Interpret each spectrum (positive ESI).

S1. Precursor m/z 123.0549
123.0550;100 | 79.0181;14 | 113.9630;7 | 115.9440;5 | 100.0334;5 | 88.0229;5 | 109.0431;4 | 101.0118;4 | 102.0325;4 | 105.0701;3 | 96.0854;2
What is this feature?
Ion formula probably C6H7N2O+. This scan alone may not settle the call. Elutes at 3.3 min.

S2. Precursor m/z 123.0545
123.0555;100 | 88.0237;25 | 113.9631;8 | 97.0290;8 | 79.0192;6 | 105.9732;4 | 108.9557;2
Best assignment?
C6H7N2O+; most likely C6H6N2O as [M+H]+. No structure assigned. Elutes at 3.9 min.

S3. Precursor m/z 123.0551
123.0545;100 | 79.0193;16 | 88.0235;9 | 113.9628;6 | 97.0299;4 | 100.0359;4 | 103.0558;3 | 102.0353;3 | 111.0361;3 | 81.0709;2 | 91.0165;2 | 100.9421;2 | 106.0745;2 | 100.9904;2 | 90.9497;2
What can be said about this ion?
Ion formula probably C6H7N2O+. This scan alone may not settle the call. Elutes at 3.8 min.

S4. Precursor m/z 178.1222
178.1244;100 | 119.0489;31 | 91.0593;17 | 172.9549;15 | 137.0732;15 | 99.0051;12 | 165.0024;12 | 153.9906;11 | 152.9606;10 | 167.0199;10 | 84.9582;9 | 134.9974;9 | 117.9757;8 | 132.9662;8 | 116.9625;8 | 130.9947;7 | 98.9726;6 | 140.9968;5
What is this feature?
Ion formula probably C11H16NO+. This scan alone may not settle the call. Elutes at 3.1 min.

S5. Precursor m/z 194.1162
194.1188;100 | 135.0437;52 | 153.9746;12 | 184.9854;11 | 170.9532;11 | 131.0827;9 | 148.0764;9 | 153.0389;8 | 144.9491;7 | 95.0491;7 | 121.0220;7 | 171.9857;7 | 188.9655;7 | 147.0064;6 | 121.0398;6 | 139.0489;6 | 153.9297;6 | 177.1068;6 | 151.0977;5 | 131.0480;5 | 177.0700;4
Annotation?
Ion formula probably C11H16NO2+. This scan alone may not settle the call. Elutes at 4.3 min.

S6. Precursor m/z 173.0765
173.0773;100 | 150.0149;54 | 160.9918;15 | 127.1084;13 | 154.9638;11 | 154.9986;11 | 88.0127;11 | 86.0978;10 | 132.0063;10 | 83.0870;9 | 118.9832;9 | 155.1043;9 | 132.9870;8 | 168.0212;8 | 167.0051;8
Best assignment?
No annotation. Elutes at 3.9 min.

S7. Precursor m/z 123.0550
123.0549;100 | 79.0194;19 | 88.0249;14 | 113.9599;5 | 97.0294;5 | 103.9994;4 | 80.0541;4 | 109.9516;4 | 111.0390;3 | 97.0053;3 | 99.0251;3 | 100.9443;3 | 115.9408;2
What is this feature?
Ion formula probably C6H7N2O+. This scan alone may not settle the call. Elutes at 3.9 min.

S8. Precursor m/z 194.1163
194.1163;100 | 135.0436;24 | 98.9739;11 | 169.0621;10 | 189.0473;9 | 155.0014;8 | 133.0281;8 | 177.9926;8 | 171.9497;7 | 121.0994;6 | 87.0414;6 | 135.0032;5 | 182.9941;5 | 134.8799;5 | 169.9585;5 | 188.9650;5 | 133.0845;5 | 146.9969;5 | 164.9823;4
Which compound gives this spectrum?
Ion formula probably C11H16NO2+. This scan alone may not settle the call. Elutes at 4.3 min.

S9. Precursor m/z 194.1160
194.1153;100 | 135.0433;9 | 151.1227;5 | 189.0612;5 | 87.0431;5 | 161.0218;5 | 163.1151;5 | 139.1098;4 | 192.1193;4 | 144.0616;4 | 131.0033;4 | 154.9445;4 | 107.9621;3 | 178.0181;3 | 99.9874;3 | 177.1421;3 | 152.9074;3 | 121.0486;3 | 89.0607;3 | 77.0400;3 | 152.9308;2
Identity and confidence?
Ion formula probably C11H16NO2+. This scan alone may not settle the call. Elutes at 3.2 min.

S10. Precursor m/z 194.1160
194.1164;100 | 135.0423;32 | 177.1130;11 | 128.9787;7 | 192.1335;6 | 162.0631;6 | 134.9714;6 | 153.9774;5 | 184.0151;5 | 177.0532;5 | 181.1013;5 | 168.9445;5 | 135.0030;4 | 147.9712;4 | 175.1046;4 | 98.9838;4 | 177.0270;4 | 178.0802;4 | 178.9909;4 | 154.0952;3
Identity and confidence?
Ion formula probably C11H16NO2+. This scan alone may not settle the call. Elutes at 3.7 min.

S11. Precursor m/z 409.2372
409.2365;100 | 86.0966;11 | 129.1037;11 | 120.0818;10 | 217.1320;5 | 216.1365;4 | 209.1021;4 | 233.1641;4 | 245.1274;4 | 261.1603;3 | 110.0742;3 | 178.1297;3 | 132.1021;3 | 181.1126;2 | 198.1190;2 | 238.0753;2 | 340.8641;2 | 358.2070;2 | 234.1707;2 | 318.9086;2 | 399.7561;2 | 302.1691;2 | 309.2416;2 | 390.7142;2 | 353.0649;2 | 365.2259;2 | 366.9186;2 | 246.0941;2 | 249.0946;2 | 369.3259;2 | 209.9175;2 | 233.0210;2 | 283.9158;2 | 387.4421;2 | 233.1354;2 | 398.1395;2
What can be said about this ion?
No annotation. Elutes at 3.0 min.

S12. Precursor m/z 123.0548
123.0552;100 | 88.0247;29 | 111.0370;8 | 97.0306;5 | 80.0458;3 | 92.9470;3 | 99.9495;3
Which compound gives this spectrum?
Ion formula probably C6H7N2O+. This scan alone may not settle the call. Elutes at 3.3 min.

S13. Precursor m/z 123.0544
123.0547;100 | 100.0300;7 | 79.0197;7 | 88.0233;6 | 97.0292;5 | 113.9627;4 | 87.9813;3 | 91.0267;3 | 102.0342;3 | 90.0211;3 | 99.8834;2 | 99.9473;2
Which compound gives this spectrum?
Ion formula probably C6H7N2O+. This scan alone may not settle the call. Elutes at 2.8 min.

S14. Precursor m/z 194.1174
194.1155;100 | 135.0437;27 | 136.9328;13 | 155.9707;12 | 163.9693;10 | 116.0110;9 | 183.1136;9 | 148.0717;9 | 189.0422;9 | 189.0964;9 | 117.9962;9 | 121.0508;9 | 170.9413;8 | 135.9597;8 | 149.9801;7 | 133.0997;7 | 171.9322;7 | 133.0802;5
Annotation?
Ion formula probably C11H16NO2+. Elutes at 4.2 min.

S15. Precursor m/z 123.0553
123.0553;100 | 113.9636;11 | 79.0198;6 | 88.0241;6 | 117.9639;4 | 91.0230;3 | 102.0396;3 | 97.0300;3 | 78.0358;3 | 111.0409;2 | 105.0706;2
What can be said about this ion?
Ion formula probably C6H7N2O+. This scan alone may not settle the call. Elutes at 4.4 min.

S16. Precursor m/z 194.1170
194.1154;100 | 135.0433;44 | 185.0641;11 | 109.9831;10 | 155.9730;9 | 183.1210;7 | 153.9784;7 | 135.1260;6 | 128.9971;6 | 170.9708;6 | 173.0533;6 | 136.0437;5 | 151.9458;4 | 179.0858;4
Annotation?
Ion formula probably C11H16NO2+. This scan alone may not settle the call. Elutes at 3.7 min.

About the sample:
MS platform: maXis
Run type: blank
Data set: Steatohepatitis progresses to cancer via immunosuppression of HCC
